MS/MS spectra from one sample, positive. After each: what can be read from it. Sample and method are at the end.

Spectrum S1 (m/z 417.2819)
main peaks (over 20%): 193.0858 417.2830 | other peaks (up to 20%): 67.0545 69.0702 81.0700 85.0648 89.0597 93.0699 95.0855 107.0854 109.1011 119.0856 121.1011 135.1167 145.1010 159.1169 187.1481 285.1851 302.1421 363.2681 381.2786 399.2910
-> By mass alone: 159.1169 C12H15+, 145.1010 C11H13+, 135.1167 C10H15+, 121.1011 C9H13+, 119.0856 C9H11+, 109.1011 C8H13+, 107.0854 C8H11+, 95.0855 C7H11+, 93.0699 C7H9+, 89.0597 C4H9O2+, 85.0648 C5H9O+, 81.0700 C6H9+, 69.0702 C5H9+, 67.0545 C5H7+. Commonly read as 89.0597 (polyethylene glycol unit), though other structures fit. No confident formula. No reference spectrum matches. Elutes at 267 s.

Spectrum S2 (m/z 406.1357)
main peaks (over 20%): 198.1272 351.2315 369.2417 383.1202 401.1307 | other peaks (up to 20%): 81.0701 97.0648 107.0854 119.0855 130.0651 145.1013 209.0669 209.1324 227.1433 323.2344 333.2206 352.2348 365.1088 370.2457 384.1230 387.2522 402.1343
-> By mass alone: 145.1013 C11H13+, 130.0651 C9H8N+, 119.0855 C9H11+, 107.0854 C8H11+, 97.0648 C6H9O+, 81.0701 C6H9+. No confident formula. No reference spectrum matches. Elutes at 267 s.

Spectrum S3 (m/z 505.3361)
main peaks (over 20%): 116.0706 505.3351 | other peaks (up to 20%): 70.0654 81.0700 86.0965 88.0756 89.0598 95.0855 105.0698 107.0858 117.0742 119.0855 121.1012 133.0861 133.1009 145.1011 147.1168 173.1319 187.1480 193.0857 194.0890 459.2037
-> By mass alone: 145.1011 C11H13+, 116.0706 C5H10NO2+, 95.0855 C7H11+, 89.0598 C4H9O2+, 88.0756 C4H10NO+, 70.0654 C4H8N+. Commonly read as 70.0654 (proline immonium), though other structures fit. No confident formula. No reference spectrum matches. Elutes at 269 s.

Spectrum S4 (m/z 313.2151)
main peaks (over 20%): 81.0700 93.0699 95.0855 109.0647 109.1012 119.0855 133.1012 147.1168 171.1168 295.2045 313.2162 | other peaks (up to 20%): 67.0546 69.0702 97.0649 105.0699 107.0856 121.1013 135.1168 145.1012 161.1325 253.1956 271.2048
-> Neutral losses: H2O to 295.2045, C2H2O to 271.2048. By mass alone: 171.1168 C13H15+, 161.1325 C12H17+, 147.1168 C11H15+, 145.1012 C11H13+, 135.1168 C10H15+, 121.1013 C9H13+, 119.0855 C9H11+, 109.1012 C8H13+, 107.0856 C8H11+, 105.0699 C8H9+, 97.0649 C6H9O+, 95.0855 C7H11+, 93.0699 C7H9+, 81.0700 C6H9+, 69.0702 C5H9+, 67.0546 C5H7+. No confident formula. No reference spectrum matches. Elutes at 274 s.

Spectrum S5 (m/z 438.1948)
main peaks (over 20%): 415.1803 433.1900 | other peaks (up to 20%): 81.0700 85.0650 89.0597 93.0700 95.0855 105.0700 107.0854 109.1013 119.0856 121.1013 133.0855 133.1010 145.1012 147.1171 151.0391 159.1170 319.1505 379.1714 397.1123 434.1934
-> By mass alone: 159.1170 C12H15+, 121.1013 C9H13+, 119.0856 C9H11+, 109.1013 C8H13+, 107.0854 C8H11+, 105.0700 C8H9+, 95.0855 C7H11+, 93.0700 C7H9+, 89.0597 C4H9O2+, 81.0700 C6H9+. No confident formula. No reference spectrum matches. Elutes at 274 s.

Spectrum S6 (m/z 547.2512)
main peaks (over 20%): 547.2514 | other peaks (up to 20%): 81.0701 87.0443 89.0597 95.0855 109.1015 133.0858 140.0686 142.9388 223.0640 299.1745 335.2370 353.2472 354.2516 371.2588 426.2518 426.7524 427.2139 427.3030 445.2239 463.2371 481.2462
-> By mass alone: 109.1015 C8H13+, 95.0855 C7H11+, 89.0597 C4H9O2+, 87.0443 C4H7O2+, 81.0701 C6H9+. Commonly read as 89.0597 (polyethylene glycol unit), though other structures fit. No confident formula. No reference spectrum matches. Elutes at 275 s.

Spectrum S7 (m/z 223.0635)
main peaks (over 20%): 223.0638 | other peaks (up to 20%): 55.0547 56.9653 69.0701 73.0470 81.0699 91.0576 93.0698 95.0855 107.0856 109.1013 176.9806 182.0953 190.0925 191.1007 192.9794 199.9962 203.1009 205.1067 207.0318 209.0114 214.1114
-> Ion formula probably C9H19S3+. Elutes at 276 s.

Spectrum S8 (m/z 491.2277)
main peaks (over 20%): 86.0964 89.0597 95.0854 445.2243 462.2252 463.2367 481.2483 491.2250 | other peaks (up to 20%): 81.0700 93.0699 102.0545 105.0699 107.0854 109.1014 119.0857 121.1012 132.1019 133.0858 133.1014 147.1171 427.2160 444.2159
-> Neutral losses: CH2O2 to 445.2243. By mass alone: 147.1171 C11H15+, 132.1019 C6H14NO2+, 121.1012 C9H13+, 119.0857 C9H11+, 109.1014 C8H13+, 107.0854 C8H11+, 105.0699 C8H9+, 102.0545 C4H8NO2+, 95.0854 C7H11+, 93.0699 C7H9+, 89.0597 C4H9O2+, 86.0964 C5H12N+, 81.0700 C6H9+. Commonly read as 89.0597 (polyethylene glycol unit), 86.0964 (leucine or isoleucine immonium), though other structures fit. No confident formula. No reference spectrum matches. Elutes at 278 s.

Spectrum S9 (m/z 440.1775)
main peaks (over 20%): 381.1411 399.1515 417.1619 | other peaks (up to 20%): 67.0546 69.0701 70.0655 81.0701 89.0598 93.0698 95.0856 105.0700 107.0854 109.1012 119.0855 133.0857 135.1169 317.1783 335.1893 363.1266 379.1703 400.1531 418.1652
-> By mass alone: 135.1169 C10H15+, 119.0855 C9H11+, 109.1012 C8H13+, 107.0854 C8H11+, 105.0700 C8H9+, 95.0856 C7H11+, 93.0698 C7H9+, 89.0598 C4H9O2+, 81.0701 C6H9+, 70.0655 C4H8N+, 69.0701 C5H9+. No confident formula. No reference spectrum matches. Elutes at 278 s.

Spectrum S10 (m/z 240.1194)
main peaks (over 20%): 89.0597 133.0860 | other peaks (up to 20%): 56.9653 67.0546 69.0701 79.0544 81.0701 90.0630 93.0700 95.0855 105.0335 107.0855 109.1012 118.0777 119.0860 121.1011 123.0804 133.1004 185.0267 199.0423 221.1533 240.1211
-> By mass alone: 109.1012 C8H13+, 95.0855 C7H11+, 89.0597 C4H9O2+, 81.0701 C6H9+, 69.0701 C5H9+, 67.0546 C5H7+. Commonly read as 89.0597 (polyethylene glycol unit), though other structures fit. No confident formula. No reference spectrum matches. Elutes at 279 s.

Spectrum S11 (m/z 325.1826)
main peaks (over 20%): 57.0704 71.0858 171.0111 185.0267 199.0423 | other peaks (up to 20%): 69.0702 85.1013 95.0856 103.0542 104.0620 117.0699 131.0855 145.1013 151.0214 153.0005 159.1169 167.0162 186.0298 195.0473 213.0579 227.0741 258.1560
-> Ion formula probably C18H29O3S+. Elutes at 279 s.
Peak formulas, by exact mass: 57.0704: C4H9+; 69.0702: C5H9+; 71.0858: C5H11+; 85.1013: C6H13+; 103.0542: C8H7+; 104.0620: C8H8+•; 117.0699: C9H9+; 131.0855: C10H11+; 145.1013: C11H13+; 151.0214: C8H7OS+; 167.0162: C8H7O2S+; 171.0111: C7H7O3S+; 185.0267: C8H9O3S+; 195.0473: C10H11O2S+; 199.0423: C9H11O3S+; 213.0579: C10H13O3S+

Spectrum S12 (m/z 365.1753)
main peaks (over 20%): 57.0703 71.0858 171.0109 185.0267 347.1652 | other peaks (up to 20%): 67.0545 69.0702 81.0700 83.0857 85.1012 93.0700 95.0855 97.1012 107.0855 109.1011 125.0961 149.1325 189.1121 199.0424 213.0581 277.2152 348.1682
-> Neutral losses: H2O to 347.1652. By mass alone: 149.1325 C11H17+, 125.0961 C8H13O+, 109.1011 C8H13+, 107.0855 C8H11+, 97.1012 C7H13+, 95.0855 C7H11+, 93.0700 C7H9+, 85.1012 C6H13+, 83.0857 C6H11+, 81.0700 C6H9+, 71.0858 C5H11+, 69.0702 C5H9+, 67.0545 C5H7+, 57.0703 C4H9+. No confident formula. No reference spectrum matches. Elutes at 280 s.

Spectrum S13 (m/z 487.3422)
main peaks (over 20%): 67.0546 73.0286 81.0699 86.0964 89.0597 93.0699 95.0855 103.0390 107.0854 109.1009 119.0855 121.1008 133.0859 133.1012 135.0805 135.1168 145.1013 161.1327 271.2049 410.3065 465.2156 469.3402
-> By mass alone: 161.1327 C12H17+, 145.1013 C11H13+, 135.1168 C10H15+, 135.0805 C9H11O+, 121.1008 C9H13+, 119.0855 C9H11+, 109.1009 C8H13+, 107.0854 C8H11+, 103.0390 C4H7O3+, 95.0855 C7H11+, 93.0699 C7H9+, 89.0597 C4H9O2+, 86.0964 C5H12N+, 81.0699 C6H9+, 73.0286 C3H5O2+, 67.0546 C5H7+. Commonly read as 89.0597 (polyethylene glycol unit), 86.0964 (leucine or isoleucine immonium), though other structures fit. No confident formula. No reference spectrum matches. Elutes at 285 s.

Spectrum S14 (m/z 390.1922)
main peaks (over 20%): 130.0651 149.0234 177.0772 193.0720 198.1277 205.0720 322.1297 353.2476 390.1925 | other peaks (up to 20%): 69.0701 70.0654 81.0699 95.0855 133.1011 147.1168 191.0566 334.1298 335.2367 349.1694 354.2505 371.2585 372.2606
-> [M+H]+ of C22H23N5O2; best candidate, uncertain: Roquefortine C, C=CC(C)(C)C12CC3C(O)=NC(=Cc4cnc[nH]4)C(=O)N3C1Nc1ccccc12. Elutes at 288 s.
Peak formulas, by exact mass: 69.0701: C5H9+; 70.0654: C4H8N+; 81.0699: C6H9+; 95.0855: C7H11+; 130.0651: C9H8N+; 147.1168: C11H15+; 177.0772: C8H9N4O+; 191.0566: C8H7N4O2+; 193.0720: C8H9N4O2+; 198.1277: C14H16N+; 205.0720: C9H9N4O2+; 322.1297: C17H16N5O2+; 334.1298: C18H16N5O2+; 390.1925: precursor
Structure candidates for C22H23N5O2 [M+H]+, most likely first: Roquefortine C, C=CC(C)(C)C12CC3C(O)=NC(=Cc4cnc[nH]4)C(=O)N3C1Nc1ccccc12 (0.51); CC(C)=CCn1cc(CC2NC(=O)C(=Cc3cnc[nH]3)NC2=O)c2ccccc21 (0.09); C=CC(C)(C)C12CC3C(=O)NC(=CC4C=NC=N4)C(=O)N3C1Nc1ccccc12 (0.07); something else (0.33)

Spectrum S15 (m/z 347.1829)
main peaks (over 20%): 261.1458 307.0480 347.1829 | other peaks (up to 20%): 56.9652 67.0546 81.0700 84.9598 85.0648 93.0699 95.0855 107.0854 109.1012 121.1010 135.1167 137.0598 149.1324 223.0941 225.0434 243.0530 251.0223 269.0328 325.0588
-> By mass alone: 149.1324 C11H17+, 135.1167 C10H15+, 121.1010 C9H13+, 109.1012 C8H13+, 107.0854 C8H11+, 95.0855 C7H11+, 93.0699 C7H9+, 85.0648 C5H9O+, 81.0700 C6H9+, 67.0546 C5H7+. No confident formula. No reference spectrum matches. Elutes at 292 s.

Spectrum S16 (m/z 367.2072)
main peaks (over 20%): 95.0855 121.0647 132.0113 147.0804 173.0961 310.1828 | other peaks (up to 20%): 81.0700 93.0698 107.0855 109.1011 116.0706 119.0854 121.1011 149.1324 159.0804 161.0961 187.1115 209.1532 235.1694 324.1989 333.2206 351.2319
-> Likely formula C18H32O6 ([M+Na]+, ion C18H32NaO6+). This scan alone may not settle the call. Elutes at 303 s.
Peak formulas, by exact mass: 81.0700: C6H9+; 93.0698: C7H9+; 95.0855: C7H11+; 107.0855: C8H11+; 109.1011: C8H13+; 119.0854: C9H11+; 121.0647: C8H9O+; 121.1011: C9H13+; 147.0804: C10H11O+; 149.1324: C11H17+; 159.0804: C11H11O+; 161.0961: C11H13O+; 173.0961: C12H13O+; 187.1115: C13H15O+; 209.1532: C13H21O2+; 235.1694: C15H23O2+

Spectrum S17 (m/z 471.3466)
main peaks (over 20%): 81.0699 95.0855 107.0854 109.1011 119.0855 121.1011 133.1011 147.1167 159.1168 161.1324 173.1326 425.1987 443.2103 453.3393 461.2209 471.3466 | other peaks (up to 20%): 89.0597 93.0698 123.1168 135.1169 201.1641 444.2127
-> The ion is C30H47O4+. Elutes at 304 s.
Peak formulas, by exact mass: 81.0699: C6H9+; 93.0698: C7H9+; 95.0855: C7H11+; 107.0854: C8H11+; 109.1011: C8H13+; 119.0855: C9H11+; 121.1011: C9H13+; 123.1168: C9H15+; 135.1169: C10H15+; 147.1167: C11H15+; 159.1168: C12H15+; 161.1324: C12H17+; 173.1326: C13H17+; 201.1641: C15H21+; 471.3466: precursor

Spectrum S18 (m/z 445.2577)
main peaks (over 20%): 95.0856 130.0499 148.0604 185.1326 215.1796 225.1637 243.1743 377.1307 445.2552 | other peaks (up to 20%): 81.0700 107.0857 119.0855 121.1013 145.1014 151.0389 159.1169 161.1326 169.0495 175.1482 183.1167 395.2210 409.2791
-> Ion formula probably C26H37O6+. Elutes at 307 s.
Peak formulas, by exact mass: 81.0700: C6H9+; 95.0856: C7H11+; 107.0857: C8H11+; 119.0855: C9H11+; 121.1013: C9H13+; 145.1014: C11H13+; 151.0389: C8H7O3+; 159.1169: C12H15+; 161.1326: C12H17+; 169.0495: C8H9O4+; 175.1482: C13H19+; 183.1167: C14H15+; 185.1326: C14H17+; 215.1796: C16H23+; 225.1637: C17H21+; 243.1743: C17H23O+; 395.2210: C25H31O4+; 445.2552: precursor
Structure candidates for C26H36O6 [M+H]+, most likely first: Bufotalin, CC(=O)OC1CC2(O)C3CCC4CC(O)CCC4(C)C3CCC2(C)C1c1ccc(=O)oc1 (0.36); something else (0.64)

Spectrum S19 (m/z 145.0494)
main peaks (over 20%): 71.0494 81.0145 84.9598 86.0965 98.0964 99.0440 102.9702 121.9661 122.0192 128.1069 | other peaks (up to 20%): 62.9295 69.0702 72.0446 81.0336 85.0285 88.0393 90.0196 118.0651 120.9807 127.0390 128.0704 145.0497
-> Neutral losses: H2O to 127.0390, CH2O2 to 99.0440, CH2O2 + H2O to 81.0336, C2H2O3 to 71.0494. By mass alone: 127.0390 C6H7O3+, 88.0393 C3H6NO2+, 85.0285 C4H5O2+, 81.0336 C5H5O+, 72.0446 C3H6NO+, 71.0494 C4H7O+, 69.0702 C5H9+. No confident formula. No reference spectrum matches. Elutes at 312 s.

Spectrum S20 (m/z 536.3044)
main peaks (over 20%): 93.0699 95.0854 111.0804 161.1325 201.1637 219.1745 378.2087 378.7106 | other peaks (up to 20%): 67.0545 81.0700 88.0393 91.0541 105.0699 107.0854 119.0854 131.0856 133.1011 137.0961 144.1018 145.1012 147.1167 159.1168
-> Likely formula C25H42O11 ([M+NH4]+, ion C25H46NO11+). Elutes at 317 s.
Peak formulas, by exact mass: 67.0545: C5H7+; 81.0700: C6H9+; 91.0541: C7H7+; 93.0699: C7H9+; 95.0854: C7H11+; 105.0699: C8H9+; 107.0854: C8H11+; 111.0804: C7H11O+; 119.0854: C9H11+; 131.0856: C10H11+; 137.0961: C9H13O+; 145.1012: C11H13+; 147.1167: C11H15+; 159.1168: C12H15+; 161.1325: C12H17+; 201.1637: C15H21+; 219.1745: C15H23O+

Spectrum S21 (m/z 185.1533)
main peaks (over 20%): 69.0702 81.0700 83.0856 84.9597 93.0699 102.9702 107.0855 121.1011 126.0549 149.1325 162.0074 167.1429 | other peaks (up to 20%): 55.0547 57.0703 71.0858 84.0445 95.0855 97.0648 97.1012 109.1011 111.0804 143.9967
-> The ion is C11H21O2+. Elutes at 318 s.
Peak formulas, by exact mass: 55.0547: C4H7+; 57.0703: C4H9+; 69.0702: C5H9+; 71.0858: C5H11+; 81.0700: C6H9+; 83.0856: C6H11+; 93.0699: C7H9+; 95.0855: C7H11+; 97.0648: C6H9O+; 97.1012: C7H13+; 107.0855: C8H11+; 109.1011: C8H13+; 111.0804: C7H11O+; 121.1011: C9H13+; 149.1325: C11H17+; 167.1429: C11H19O+

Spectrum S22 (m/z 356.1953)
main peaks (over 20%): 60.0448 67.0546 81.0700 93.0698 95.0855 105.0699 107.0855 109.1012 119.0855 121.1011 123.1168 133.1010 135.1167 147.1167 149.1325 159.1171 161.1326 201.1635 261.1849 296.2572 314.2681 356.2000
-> By mass alone: 161.1326 C12H17+, 159.1171 C12H15+, 149.1325 C11H17+, 147.1167 C11H15+, 135.1167 C10H15+, 123.1168 C9H15+, 121.1011 C9H13+, 119.0855 C9H11+, 109.1012 C8H13+, 107.0855 C8H11+, 105.0699 C8H9+, 95.0855 C7H11+, 93.0698 C7H9+, 81.0700 C6H9+, 67.0546 C5H7+, 60.0448 C2H6NO+. No confident formula. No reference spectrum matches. Elutes at 318 s.

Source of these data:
Source: Homo sapiens
Mass spectrometer: Q Exactive
Study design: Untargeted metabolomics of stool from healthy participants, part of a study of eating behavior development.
Sample: method: C18 RP-UHPLC, Q Exactive, positive mode; clinical group: healthy; extract: ethanol-water (9:1); material: stool
Project: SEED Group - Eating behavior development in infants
